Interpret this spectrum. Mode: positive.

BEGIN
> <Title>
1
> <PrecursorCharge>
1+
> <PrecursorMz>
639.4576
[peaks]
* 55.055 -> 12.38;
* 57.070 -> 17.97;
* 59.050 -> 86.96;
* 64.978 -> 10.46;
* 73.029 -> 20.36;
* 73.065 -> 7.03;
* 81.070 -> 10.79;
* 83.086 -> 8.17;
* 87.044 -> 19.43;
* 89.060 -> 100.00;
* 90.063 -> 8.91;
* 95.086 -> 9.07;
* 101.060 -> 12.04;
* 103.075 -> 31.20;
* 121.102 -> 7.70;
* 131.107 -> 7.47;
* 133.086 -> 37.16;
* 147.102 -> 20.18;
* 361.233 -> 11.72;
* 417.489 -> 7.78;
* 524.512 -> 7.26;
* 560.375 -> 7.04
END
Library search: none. Tentative formulas, best first: C35H63N2O8+, score 0.45. Small ions: 147.102 C7H15O3+, 133.086 C6H13O3+, 131.107 C7H15O2+, 121.102 C9H13+, 103.075 C5H11O2+, 101.060 C5H9O2+, 95.086 C7H11+, 89.060 C4H9O2+, 87.044 C4H7O2+, 83.086 C6H11+, 81.070 C6H9+, 73.065 C4H9O+, 73.029 C3H5O2+, 59.050 C3H7O+, 57.070 C4H9+, 55.055 C4H7+. Retention 7.3 min.

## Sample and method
Species: Homo sapiens
Mass spectrometer: Q Exactive
Study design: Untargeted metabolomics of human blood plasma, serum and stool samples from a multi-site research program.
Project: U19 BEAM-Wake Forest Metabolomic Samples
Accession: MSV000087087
